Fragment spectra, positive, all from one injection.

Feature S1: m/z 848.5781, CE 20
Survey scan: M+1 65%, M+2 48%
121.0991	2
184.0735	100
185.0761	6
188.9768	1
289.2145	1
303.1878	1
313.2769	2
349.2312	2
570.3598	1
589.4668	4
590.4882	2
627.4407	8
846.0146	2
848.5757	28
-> Probably PC 40:7;O, C48H82NO9P, as [M+H]+. Confidence 0.88. It comes off at 179 s.
Annotated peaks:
  184.0735 = C5H15NO4P+
  848.5757 = precursor

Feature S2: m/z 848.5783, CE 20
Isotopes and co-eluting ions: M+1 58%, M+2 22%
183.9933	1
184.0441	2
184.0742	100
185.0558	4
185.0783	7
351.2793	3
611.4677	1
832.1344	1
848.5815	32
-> Probably PC 40:7;O, C48H82NO9P, as [M+H]+. Confidence 0.90. It comes off at 178 s.

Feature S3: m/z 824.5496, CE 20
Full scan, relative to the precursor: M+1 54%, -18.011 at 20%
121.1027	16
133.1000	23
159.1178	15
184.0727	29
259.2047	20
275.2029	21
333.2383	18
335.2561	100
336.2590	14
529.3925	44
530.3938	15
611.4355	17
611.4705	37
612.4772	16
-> No confident formula. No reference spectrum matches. It comes off at 177 s.

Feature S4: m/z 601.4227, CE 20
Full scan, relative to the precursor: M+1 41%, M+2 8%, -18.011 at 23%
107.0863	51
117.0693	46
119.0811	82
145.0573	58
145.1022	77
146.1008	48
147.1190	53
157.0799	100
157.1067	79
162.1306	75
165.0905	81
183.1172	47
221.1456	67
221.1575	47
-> Composition C40H57O4+; not identified further. A better scan would help confirm this. Much of the strong signal is not assigned to this ion. It comes off at 180 s.

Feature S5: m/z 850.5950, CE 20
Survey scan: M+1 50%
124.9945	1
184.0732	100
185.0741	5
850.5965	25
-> Likely formula C48H84NO9P ([M+H]+, ion C48H85NO9P+). Confidence 0.88. It comes off at 184 s.
Annotated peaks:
  184.0732 = C5H15NO4P+
  850.5965 = precursor

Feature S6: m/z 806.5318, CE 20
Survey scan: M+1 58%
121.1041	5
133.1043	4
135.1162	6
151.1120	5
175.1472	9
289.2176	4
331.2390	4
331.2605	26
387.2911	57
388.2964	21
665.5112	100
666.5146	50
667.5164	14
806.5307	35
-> Tentative composition C45H77NO9P+. Confidence 0.78. It comes off at 175 s.
Annotated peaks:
  135.1162 = C10H15+
  151.1120 = C10H15O+
  175.1472 = C13H19+
  289.2176 = C19H29O2+
  331.2605 = C22H35O2+
  387.2911 = C25H39O3+
  806.5307 = precursor

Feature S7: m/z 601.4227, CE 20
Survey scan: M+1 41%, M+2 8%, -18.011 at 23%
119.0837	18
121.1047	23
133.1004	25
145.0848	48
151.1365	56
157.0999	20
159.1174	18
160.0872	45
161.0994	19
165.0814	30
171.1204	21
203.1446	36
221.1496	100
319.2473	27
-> Composition C40H57O4+; not identified further. A better scan would help confirm this. Much of the strong signal is not assigned to this ion. It comes off at 179 s.

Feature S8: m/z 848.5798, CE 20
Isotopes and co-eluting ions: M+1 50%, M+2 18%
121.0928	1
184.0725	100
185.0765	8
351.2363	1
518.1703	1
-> Likely formula C48H82NO9P ([M+H]+, ion C48H83NO9P+). Confidence 0.81. It comes off at 177 s.
Annotated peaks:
  184.0725 = C5H15NO4P+

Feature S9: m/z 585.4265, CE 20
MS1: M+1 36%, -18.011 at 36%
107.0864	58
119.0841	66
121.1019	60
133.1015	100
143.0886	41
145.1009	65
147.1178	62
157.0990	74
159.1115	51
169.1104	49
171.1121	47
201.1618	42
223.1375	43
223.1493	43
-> By mass alone: 133.1015 C10H13+, 107.0864 C8H11+. No confident formula. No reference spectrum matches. It comes off at 185 s.

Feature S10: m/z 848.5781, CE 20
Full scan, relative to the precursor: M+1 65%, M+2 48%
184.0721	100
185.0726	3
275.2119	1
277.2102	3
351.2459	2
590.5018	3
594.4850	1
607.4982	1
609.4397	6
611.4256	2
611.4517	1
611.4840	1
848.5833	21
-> Probably PC 40:7;O, C48H82NO9P, as [M+H]+. A better scan would help confirm this. Confidence 0.84. It comes off at 180 s.
Annotated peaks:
  184.0721 = C5H15NO4P+
  848.5833 = precursor

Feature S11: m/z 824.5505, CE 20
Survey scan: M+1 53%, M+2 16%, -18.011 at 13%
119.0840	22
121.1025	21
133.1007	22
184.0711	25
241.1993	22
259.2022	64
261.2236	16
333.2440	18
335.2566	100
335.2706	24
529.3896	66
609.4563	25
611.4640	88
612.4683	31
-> No confident formula. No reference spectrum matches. It comes off at 180 s.

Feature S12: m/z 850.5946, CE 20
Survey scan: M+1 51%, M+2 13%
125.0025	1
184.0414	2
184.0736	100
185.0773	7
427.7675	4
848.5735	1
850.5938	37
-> Likely formula C48H84NO9P ([M+H]+, ion C48H85NO9P+). Likely class: Glycerophospholipids. Confidence 0.88. It comes off at 183 s.
Annotated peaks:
  184.0736 = C5H15NO4P+
  850.5938 = precursor

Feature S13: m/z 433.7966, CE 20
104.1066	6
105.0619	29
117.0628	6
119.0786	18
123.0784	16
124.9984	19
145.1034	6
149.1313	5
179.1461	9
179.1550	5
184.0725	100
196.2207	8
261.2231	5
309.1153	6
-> Reads as multiply charged ion. Another ion of the same compound would help confirm this. Confidence 0.90. It comes off at 175 s.

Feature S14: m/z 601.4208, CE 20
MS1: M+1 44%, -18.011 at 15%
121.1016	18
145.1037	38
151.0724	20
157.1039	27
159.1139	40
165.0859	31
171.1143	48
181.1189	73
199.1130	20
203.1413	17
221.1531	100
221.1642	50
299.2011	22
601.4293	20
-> Composition C40H57O4+; not identified further. A better scan would help confirm this. Much of the strong signal is not assigned to this ion. It comes off at 177 s.

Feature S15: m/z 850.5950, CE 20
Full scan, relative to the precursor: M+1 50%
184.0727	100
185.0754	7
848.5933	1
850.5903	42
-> Probably PC 40:6;O, C48H84NO9P, as [M+H]+. Confidence 0.84. It comes off at 184 s.
Annotated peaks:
  184.0727 = C5H15NO4P+
  850.5903 = precursor

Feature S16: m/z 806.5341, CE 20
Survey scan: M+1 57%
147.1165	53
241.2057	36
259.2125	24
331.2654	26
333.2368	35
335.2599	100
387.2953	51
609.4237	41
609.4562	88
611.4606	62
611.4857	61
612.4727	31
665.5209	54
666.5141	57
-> Tentative composition C45H77NO9P+. A better scan would help confirm this. Confidence 0.76. It comes off at 178 s.
Annotated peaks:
  147.1165 = C11H15+
  331.2654 = C22H35O2+
  335.2599 = C21H35O3+

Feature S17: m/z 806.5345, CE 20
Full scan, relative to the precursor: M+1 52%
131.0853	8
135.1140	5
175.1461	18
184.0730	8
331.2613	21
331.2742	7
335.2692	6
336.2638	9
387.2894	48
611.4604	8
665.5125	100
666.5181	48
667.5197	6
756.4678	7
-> Tentative composition C45H77NO9P+. It comes off at 176 s.

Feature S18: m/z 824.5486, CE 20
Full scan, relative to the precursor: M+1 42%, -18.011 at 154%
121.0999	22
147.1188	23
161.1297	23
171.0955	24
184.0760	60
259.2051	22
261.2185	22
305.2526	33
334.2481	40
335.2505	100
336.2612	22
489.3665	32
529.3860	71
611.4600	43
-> No confident formula. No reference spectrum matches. It comes off at 176 s.

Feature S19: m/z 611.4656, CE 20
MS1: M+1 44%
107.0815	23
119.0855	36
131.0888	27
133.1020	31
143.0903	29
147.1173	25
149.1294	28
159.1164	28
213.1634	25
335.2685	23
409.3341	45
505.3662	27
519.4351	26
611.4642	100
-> Tentative composition C39H63O5+. This spectrum alone may not be enough to confirm it. It comes off at 180 s.

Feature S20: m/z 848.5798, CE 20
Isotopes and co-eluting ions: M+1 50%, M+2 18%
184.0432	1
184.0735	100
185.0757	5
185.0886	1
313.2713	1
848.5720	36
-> Probably PC 40:7;O, C48H82NO9P, as [M+H]+. Confidence 0.90. It comes off at 176 s.
Annotated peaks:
  184.0735 = C5H15NO4P+
  848.5720 = precursor

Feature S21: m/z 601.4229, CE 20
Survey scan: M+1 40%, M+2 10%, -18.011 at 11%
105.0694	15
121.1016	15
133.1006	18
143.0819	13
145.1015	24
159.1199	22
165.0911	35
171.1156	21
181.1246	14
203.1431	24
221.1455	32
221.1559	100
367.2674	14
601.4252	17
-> Composition C40H57O4+; not identified further. Likely class: Prenol lipids. A better scan would help confirm this. Confidence 0.97. It comes off at 176 s.
Annotated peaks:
  105.0694 = C8H9+
  133.1006 = C10H13+
  145.1015 = C11H13+
  165.0911 = C10H13O2+
  171.1156 = C13H15+
  203.1431 = C14H19O+
  221.1559 = C14H21O2+
  601.4252 = precursor

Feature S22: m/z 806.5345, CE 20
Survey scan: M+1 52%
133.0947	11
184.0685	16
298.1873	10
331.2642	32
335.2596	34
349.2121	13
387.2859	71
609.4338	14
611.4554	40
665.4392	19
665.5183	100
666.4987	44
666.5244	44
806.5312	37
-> Tentative composition C45H77NO9P+. Confidence 0.75. It comes off at 177 s.
Annotated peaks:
  331.2642 = C22H35O2+
  335.2596 = C21H35O3+
  349.2121 = C17H34O5P+
  387.2859 = C25H39O3+
  665.5183 = C43H69O5+
  806.5312 = precursor

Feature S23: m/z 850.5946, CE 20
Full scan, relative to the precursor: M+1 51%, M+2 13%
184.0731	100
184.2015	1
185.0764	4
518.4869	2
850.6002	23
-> Likely formula C48H84NO9P ([M+H]+, ion C48H85NO9P+). Confidence 0.81. It comes off at 183 s.
Annotated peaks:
  184.0731 = C5H15NO4P+
  850.6002 = precursor

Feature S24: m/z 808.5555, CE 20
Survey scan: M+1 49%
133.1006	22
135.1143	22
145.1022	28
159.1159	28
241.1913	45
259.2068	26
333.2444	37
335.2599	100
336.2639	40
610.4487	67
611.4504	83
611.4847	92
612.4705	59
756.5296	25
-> Probably PE 40:6;O, C45H78NO9P, as [M+H]+. A better scan would help confirm this. Confidence 0.76. It comes off at 180 s.
Annotated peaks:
  133.1006 = C10H13+
  145.1022 = C11H13+
  159.1159 = C12H15+
  259.2068 = C18H27O+
  333.2444 = C21H33O3+
  335.2599 = C21H35O3+

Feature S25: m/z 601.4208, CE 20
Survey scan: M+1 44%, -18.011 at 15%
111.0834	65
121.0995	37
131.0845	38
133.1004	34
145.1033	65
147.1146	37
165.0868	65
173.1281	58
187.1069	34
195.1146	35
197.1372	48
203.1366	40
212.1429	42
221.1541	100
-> Composition C40H57O4+; not identified further. A better scan would help confirm this. Much of the strong signal is not assigned to this ion. It comes off at 178 s.

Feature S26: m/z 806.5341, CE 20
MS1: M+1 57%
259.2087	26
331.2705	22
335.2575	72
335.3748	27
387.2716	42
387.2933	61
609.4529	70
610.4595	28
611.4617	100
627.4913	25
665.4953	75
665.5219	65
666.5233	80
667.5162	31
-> Tentative composition C45H77NO9P+. A better scan would help confirm this. Confidence 0.76. It comes off at 178 s.
Annotated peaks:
  335.2575 = C21H35O3+

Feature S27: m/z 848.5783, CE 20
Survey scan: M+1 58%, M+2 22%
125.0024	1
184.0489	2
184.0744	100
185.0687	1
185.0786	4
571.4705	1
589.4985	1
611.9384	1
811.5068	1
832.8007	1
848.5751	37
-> Probably PC 40:7;O, C48H82NO9P, as [M+H]+. A better scan would help confirm this. Confidence 0.84. It comes off at 178 s.

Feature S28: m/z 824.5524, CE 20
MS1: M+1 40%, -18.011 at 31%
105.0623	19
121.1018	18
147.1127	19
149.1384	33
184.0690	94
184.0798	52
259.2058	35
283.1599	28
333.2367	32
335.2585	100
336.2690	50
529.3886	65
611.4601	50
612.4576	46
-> By mass alone: 149.1384 C5H17N4O+. No confident formula. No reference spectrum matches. It comes off at 181 s.

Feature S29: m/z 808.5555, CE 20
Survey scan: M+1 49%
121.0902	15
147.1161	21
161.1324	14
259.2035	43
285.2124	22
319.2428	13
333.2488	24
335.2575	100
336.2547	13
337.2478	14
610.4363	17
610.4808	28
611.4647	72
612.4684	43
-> Probably PE 40:6;O, C45H78NO9P, as [M+H]+. A better scan would help confirm this. Confidence 0.77. It comes off at 179 s.
Annotated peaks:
  147.1161 = C11H15+
  161.1324 = C12H17+
  259.2035 = C18H27O+
  335.2575 = C21H35O3+
  336.2547 = C20H34NO3+
  337.2478 = C17H38O4P+

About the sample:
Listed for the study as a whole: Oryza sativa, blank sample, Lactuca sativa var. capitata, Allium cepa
Acquired on: Waters Xevo G2 Q-Tof
Sample metadata: organism: Citrullus lanatus subsp. Vulgaris; tissue: leaf, stem; growth med: soil (promix and vermiculite); cultivar: sugar moon
Dataset: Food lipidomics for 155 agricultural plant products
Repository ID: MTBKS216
